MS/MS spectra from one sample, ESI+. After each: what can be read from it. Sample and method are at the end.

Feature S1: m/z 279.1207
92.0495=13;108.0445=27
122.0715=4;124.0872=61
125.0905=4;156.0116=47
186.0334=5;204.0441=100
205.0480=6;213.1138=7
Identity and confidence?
Tentative composition C13H20NaO5+. This ion alone may not settle the call. Much of the strong signal is not assigned to this ion. Elutes at 2.4 min.

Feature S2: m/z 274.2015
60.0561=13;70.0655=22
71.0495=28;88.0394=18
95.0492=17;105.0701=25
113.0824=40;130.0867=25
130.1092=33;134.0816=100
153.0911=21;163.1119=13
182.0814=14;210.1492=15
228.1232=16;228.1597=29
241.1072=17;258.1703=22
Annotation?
[M+H]+ of C14H27NO4; a weak lead is Decanoylhomoserine, CCCCCCCCCC(=O)NC(CCO)C(=O)O or something close to it. Likely class: Carboxylic acids and derivatives. Confidence 0.68. Elutes at 2.3 min.

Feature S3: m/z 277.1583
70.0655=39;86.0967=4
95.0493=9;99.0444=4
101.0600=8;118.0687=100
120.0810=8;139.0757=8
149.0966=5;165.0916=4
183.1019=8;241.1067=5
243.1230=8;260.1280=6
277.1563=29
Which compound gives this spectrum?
Likely formula C12H24N2O3S ([M+H]+, ion C12H25N2O3S+). This scan alone may not settle the call. Confidence 0.93. Elutes at 2.2 min.

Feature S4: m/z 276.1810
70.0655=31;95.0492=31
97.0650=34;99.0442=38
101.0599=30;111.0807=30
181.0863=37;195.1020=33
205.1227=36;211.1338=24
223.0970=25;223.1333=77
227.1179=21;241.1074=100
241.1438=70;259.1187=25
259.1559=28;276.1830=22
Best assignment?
Composition C13H26NO5+; not identified further. Confidence 1.00. Elutes at 2.4 min.

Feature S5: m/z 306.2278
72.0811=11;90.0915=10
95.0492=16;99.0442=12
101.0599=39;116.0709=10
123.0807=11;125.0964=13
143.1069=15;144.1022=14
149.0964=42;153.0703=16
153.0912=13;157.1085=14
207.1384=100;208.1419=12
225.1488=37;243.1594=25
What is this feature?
Likely formula C15H28O5 ([M+NH4]+, ion C15H32NO5+). Confidence 0.76. Elutes at 2.4 min.

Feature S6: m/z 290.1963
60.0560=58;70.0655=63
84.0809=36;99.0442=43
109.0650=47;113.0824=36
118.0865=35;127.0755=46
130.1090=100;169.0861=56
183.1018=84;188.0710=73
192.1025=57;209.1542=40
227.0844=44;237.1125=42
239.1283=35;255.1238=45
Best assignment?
Likely formula C14H27NO5 ([M+H]+, ion C14H28NO5+). This scan alone may not settle the call. Confidence 0.74. Elutes at 2.4 min.

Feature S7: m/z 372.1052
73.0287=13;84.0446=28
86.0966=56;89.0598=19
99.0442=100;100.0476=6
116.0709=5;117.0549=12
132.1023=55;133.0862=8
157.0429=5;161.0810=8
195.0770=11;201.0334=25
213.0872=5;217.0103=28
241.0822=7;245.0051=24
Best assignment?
Formula candidates: C14H18N3O9+, score 0.30; C15H22N3O4S2+, score 0.08. By mass alone: 132.1023 C6H14NO2+, 99.0442 C5H7O2+, 89.0598 C4H9O2+, 86.0966 C5H12N+, 84.0446 C4H6NO+. Commonly read as 89.0598 (polyethylene glycol unit), 86.0966 (leucine or isoleucine immonium), 84.0446 (glutamate or glutamine fragment), though other structures fit. Elutes at 2.4 min.

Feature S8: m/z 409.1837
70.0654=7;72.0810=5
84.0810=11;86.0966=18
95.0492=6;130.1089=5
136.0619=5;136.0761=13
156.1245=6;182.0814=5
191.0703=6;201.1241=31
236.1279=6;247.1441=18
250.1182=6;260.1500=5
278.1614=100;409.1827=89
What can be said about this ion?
Formula candidates: C17H25N6O6+, score 0.17. By mass alone: 156.1245 C6H14N5+, 136.0761 C8H10NO+, 86.0966 C5H12N+, 84.0810 C5H10N+, 70.0654 C4H8N+. Elutes at 2.3 min.

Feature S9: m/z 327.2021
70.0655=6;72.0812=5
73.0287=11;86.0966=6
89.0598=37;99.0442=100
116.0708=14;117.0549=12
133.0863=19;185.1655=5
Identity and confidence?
Main product ions: 133.0863 C6H13O3+, 117.0549 C5H9O3+, 99.0442 C5H7O2+, 89.0598 C4H9O2+, 73.0287 C3H5O2+. [M+H]+ of C14H30O8; best candidate, uncertain: heptaethylene glycol, OCCOCCOCCOCCOCCOCCOCCO. Confidence 0.69. Elutes at 2.3 min.
Structure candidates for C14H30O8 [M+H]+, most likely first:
  heptaethylene glycol, OCCOCCOCCOCCOCCOCCOCCO 0.69
  not listed 0.31

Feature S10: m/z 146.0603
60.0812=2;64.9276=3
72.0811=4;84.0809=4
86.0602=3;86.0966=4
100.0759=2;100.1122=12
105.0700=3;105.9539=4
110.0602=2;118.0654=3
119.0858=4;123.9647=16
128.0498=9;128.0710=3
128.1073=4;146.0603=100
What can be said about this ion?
Tentative composition C9H8NO+. Elutes at 2.5 min.

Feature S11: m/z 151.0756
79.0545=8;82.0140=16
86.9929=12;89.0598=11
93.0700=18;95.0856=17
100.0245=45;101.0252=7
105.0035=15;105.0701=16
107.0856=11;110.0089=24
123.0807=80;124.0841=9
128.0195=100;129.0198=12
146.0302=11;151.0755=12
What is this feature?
Composition C9H11O2+; not identified further. Much of the strong signal is not assigned to this ion. Elutes at 2.5 min.

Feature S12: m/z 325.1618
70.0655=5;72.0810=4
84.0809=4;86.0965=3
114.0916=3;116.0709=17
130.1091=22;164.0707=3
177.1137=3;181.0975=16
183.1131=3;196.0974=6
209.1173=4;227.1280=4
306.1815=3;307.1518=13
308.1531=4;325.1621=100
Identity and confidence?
Tentative composition C13H21N6O4+. This scan alone may not settle the call. Confidence 0.80. Elutes at 2.4 min.

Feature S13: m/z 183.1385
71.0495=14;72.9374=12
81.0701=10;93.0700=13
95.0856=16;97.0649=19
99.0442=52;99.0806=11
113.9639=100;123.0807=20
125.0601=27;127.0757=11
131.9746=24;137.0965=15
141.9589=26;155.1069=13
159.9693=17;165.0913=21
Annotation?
Composition C11H19O2+; not identified further. This ion alone may not settle the call. Confidence 0.98. Elutes at 2.3 min.

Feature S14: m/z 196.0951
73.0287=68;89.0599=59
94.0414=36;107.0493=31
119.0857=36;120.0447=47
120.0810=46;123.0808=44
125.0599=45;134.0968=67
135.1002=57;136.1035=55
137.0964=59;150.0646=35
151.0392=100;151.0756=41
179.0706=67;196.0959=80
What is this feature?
Tentative composition C8H15NNaO3+. This ion alone may not settle the call. Elutes at 2.3 min.

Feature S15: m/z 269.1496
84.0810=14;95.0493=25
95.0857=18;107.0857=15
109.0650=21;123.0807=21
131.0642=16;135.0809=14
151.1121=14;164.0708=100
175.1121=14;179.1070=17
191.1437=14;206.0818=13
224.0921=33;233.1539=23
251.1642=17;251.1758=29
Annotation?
Likely formula C13H17NO4 ([M+NH4]+, ion C13H21N2O4+). This scan alone may not settle the call. Confidence 0.84. Elutes at 2.4 min.

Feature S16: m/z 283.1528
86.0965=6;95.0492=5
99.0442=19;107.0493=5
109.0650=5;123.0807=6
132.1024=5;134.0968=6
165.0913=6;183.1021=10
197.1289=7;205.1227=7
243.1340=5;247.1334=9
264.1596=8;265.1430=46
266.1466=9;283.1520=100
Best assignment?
Losses from the precursor: H2O to 265.1430. By mass alone: 134.0968 C9H12N+, 132.1024 C6H14NO2+, 123.0807 C8H11O+, 99.0442 C5H7O2+, 86.0965 C5H12N+. Elutes at 2.4 min.

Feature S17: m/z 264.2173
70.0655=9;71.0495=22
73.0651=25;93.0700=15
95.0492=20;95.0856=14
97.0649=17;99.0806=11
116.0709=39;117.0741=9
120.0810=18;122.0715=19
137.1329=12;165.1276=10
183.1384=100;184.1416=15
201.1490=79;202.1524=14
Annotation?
Assigned ions: 201.1490 C11H21O3+, 183.1384 C11H19O2+, 73.0651 C4H9O+. Tentative composition C13H30NO4+. Confidence 0.81. Elutes at 2.3 min.

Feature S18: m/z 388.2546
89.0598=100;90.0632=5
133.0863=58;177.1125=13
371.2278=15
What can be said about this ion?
Fragment formulas: 371.2278 C16H35O9+, 177.1125 C8H17O4+, 133.0863 C6H13O3+, 89.0598 C4H9O2+. Likely Octaethylene glycol, OCCOCCOCCOCCOCCOCCOCCOCCO (C16H34O9, [M+NH4]+). Likely class: Organooxygen compounds. Confidence 0.89. Elutes at 2.4 min.
Structure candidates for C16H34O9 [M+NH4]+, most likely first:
  Octaethylene glycol, OCCOCCOCCOCCOCCOCCOCCOCCO 0.89
  not listed 0.11

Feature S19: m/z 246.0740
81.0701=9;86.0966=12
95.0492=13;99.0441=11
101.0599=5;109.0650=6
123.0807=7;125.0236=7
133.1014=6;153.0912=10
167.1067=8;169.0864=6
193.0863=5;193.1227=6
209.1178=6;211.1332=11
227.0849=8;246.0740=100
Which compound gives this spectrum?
Likely formula C11H13NO4 ([M+Na]+, ion C11H13NNaO4+). This ion alone may not settle the call. Confidence 0.87. Elutes at 2.4 min.

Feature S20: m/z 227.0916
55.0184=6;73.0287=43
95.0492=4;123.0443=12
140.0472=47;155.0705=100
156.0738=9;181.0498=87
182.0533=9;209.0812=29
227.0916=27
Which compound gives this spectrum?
Likely COc1cc(C(=O)CCO)cc(OC)c1O (C11H14O5, [M+H]+). Likely class: Organooxygen compounds. Confidence 0.73. Elutes at 2.4 min.
Structure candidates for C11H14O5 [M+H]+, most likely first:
  COc1cc(C(=O)CCO)cc(OC)c1O 0.73
  not listed 0.27

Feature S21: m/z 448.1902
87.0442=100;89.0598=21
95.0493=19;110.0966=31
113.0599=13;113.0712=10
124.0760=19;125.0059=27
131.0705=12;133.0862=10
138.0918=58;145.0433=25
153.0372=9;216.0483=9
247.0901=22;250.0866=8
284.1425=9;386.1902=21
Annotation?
Formula candidates: C22H30N3O5S+, score 0.38. By mass alone: 138.0918 C8H12NO+, 124.0760 C7H10NO+, 110.0966 C7H12N+, 89.0598 C4H9O2+, 87.0442 C4H7O2+. Commonly read as 89.0598 (polyethylene glycol unit), though other structures fit. Elutes at 2.4 min.

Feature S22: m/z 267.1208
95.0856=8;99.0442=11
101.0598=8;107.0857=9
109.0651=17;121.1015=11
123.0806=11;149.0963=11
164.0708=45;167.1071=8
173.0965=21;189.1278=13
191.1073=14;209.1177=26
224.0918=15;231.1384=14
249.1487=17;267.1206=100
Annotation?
Likely formula C12H20O5 ([M+Na]+, ion C12H20NaO5+). This scan alone may not settle the call. Confidence 0.75. Elutes at 2.4 min.

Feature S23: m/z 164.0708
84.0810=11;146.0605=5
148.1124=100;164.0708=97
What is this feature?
Composition C9H10NO2+; not identified further. This scan alone may not settle the call. Elutes at 2.4 min.

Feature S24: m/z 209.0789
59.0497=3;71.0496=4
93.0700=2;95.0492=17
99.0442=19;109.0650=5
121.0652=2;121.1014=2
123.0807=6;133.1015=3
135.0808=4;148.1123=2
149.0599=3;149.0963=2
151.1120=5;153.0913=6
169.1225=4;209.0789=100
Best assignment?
By mass alone: 123.0807 C8H11O+, 109.0650 C7H9O+, 99.0442 C5H7O2+, 95.0492 C6H7O+, 71.0496 C4H7O+. Elutes at 2.3 min.

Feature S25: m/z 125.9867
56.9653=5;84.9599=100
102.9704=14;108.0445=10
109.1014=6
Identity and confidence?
Probably not a sample metabolite as such: calcium adduct ion, CaC3H4NO2+. Confidence 0.65. Elutes at 2.4 min.

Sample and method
Organism: Homo sapiens
Acquired on: Q Exactive
Study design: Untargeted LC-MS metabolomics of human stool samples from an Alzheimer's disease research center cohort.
Material: stool
Title: U19 Stanford ADRC Samples
